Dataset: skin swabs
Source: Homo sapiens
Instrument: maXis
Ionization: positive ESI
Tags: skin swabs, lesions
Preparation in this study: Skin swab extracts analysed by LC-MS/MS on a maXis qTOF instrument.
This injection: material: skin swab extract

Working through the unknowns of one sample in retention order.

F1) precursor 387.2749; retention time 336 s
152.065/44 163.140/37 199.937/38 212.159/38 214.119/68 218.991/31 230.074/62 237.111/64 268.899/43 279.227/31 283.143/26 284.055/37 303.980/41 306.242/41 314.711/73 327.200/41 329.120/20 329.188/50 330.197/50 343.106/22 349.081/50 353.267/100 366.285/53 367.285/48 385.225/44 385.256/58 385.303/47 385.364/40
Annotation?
Best ion formula, uncertain: C19H40NaO6+. Another ion of the same compound would help confirm this.

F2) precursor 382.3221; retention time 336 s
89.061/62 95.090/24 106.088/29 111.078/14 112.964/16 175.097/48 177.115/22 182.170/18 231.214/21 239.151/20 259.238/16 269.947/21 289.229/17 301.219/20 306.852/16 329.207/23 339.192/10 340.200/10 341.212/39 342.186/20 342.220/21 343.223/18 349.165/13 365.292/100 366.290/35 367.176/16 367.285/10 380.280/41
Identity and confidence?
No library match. Formula: undetermined. Neutral losses: NH3 to 365.292. By mass alone: 106.088 C4H12NO2+, 89.061 C4H9O2+.

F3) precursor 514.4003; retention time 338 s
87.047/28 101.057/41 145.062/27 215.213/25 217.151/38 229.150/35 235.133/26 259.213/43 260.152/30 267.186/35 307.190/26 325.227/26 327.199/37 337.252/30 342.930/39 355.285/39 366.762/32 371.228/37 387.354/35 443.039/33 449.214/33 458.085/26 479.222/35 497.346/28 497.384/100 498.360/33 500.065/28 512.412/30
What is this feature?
Best ion formula, uncertain: C25H56NO9+. This scan alone may not settle the call.

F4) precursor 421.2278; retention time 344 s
171.079/4 185.118/7[C10H17O3+] 189.044/7 221.186/7[C13H26NaO+] 228.197/4 229.219/8 268.987/5 271.204/5 293.197/10[C14H29O6+] 306.965/2 317.149/3 317.186/7 337.233/5 339.233/4 341.268/100[C18H38NaO4+ (loss of SO3)] 341.343/3 341.368/4 342.278/25 342.707/3 361.275/6 363.124/7 379.006/7 379.133/5 379.276/6 386.319/4 418.228/4 419.287/5 421.225/31[precursor]
What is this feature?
Ion C18H38NaO7S+, likely [M+Na]+ of C18H38O7S; structure open. This scan alone may not settle the call.
Ranked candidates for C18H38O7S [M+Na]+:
  2-[2-(2-dodecoxyethoxy)ethoxy]ethyl hydrogen sulfate, CCCCCCCCCCCCOCCOCCOCCOS(=O)(=O)O, p=37%
  something else, p=63%

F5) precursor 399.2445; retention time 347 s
85.099/7[C6H13+] 89.061/4 99.115/4 111.045/4 113.131/4[C8H17+] 121.050/4 133.094/3 151.072/4 151.097/59[C6H15O4+] 151.158/4 152.104/9 169.193/5 189.162/3 212.067/3 215.176/4 236.054/3 255.214/4 264.070/3 297.305/3 319.285/100[C18H39O4+ (loss of SO3)] 320.287/17 340.199/4 365.203/3 379.304/6 380.314/5 381.320/3 397.249/5 397.321/7
Which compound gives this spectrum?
Ion C18H39O7S+, likely [M+H]+ of C18H38O7S; structure open. Class: Organic sulfuric acids and derivatives. This scan alone may not settle the call.
Ranked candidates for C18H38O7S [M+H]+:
  2-[2-(2-dodecoxyethoxy)ethoxy]ethyl hydrogen sulfate, CCCCCCCCCCCCOCCOCCOCCOS(=O)(=O)O, p=40%
  something else, p=60%

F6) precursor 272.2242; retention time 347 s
90.055/100[C3H8NO2+] 90.108/8 91.050/6 112.122/9 158.958/4 163.113/6 167.074/4 188.133/5 206.161/5 225.096/5 231.122/3 246.224/7 255.197/11[C15H27O3+ (loss of NH3)] 272.221/39[precursor]
What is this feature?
[M+H]+ of C15H29NO3; a weak lead is N-Dodecanoyl-N-methylglycine, CCCCCCCCCCCC(=O)N(C)CC(=O)O or something close to it. This scan alone may not settle the call.
Ranked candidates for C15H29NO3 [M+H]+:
  N-Dodecanoyl-N-methylglycine, CCCCCCCCCCCC(=O)N(C)CC(=O)O, p=62%
  2-(dodecanoylamino)propanoic acid, CCCCCCCCCCCC(=O)NC(C)C(=O)O, p=5%
  something else, p=33%

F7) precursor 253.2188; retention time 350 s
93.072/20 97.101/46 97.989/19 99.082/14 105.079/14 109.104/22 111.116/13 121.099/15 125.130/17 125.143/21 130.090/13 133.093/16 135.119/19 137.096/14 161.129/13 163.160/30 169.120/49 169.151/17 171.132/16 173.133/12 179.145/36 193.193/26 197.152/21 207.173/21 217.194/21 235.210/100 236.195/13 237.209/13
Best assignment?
Composition C16H29O2+; not identified further. This scan alone may not settle the call.

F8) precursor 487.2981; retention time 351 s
87.086/6 101.061/5[C5H9O2+] 111.118/6[C8H15+] 133.086/13[C6H13O3+] 147.097/4 159.107/4 177.109/3 213.219/4 214.170/5 219.131/6 239.148/26 240.153/4 271.169/5 273.230/5 301.271/5[C18H37O3+] 317.125/5[C11H25O8S+] 317.712/5 329.157/4 370.209/5 403.174/4 407.332/100[C22H47O6+ (loss of SO3)] 408.333/17 409.342/8 443.264/4 449.193/5 471.303/4 484.946/4 485.403/4
Which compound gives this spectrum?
[M+H]+ of C22H46O9S; a weak lead is C12-alkyl-5-ethoxy-sulfate, CCCCCCCCCCCCOCCOCCOCCOCCOCCOS(=O)(=O)O or something close to it. This scan alone may not settle the call.
Ranked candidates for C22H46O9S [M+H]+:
  C12-alkyl-5-ethoxy-sulfate, CCCCCCCCCCCCOCCOCCOCCOCCOCCOS(=O)(=O)O, p=57%
  something else, p=43%

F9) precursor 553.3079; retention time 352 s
89.062/4 270.238/5 429.316/30[C22H46NaO6+] 430.317/10 470.396/3 473.343/100[C24H50NaO7+ (loss of SO3)] 473.411/3 474.350/27 475.341/3 550.622/3 551.312/3
What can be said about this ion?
[M+Na]+ of C24H50O10S; a weak lead is CCCCCCCCCCCCOCCOCCOCCOCCOCCOCCOS(=O)(=O)O or something close to it.
Ranked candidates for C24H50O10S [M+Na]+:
  CCCCCCCCCCCCOCCOCCOCCOCCOCCOCCOS(=O)(=O)O, p=63%
  something else, p=37%

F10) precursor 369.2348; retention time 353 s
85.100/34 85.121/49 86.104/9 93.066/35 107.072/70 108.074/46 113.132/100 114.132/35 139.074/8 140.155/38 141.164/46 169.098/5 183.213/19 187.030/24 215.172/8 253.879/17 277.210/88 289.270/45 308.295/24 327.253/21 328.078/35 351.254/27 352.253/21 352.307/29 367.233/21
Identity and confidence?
Best ion formula, uncertain: C17H37O6S+. This scan alone may not settle the call.

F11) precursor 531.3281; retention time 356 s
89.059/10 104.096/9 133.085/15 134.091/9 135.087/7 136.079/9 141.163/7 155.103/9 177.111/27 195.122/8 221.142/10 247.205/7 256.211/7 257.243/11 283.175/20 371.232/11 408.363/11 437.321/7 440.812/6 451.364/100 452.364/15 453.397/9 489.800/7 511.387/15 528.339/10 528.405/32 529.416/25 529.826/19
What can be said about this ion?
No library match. Formula: undetermined. By mass alone: 141.163 C10H21+, 89.059 C4H9O2+.

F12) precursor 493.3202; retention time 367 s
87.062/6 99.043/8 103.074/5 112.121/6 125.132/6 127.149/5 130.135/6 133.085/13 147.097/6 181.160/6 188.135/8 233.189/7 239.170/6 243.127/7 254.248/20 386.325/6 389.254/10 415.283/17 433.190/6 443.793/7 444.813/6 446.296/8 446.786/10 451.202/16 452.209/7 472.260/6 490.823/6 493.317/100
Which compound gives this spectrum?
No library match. Formula: undetermined. By mass alone: 130.135 C6H16N3+, 127.149 C9H19+, 125.132 C9H17+.

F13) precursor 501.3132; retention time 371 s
83.086/2 85.095/2 89.062/3 113.128/2 123.119/2 133.087/11[C6H13O3+] 177.116/8 219.179/2 221.138/4 239.149/20 240.157/3 265.174/3 283.176/2 325.228/3 413.236/2 421.353/100[C23H49O6+ (loss of SO3)] 422.355/27 423.345/4 423.385/3 463.771/2
What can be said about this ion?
[M+H]+ of C23H48O9S; a weak lead is CCCCCCCCCCCCCOCCOCCOCCOCCOCCOS(=O)(=O)O or something close to it. Class: Organic sulfuric acids and derivatives.
Ranked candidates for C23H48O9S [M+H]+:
  CCCCCCCCCCCCCOCCOCCOCCOCCOCCOS(=O)(=O)O, p=61%
  something else, p=39%

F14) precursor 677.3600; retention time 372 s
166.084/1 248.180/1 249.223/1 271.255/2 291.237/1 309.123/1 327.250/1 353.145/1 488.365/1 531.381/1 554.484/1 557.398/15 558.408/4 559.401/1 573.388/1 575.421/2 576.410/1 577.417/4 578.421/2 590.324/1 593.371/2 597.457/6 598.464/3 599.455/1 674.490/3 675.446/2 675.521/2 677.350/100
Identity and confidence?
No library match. Formula: undetermined.

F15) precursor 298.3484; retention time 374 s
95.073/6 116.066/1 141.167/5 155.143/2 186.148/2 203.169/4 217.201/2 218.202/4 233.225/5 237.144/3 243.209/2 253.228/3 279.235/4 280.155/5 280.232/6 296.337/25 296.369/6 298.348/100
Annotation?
Best ion formula, uncertain: C20H44N+. This scan alone may not settle the call.
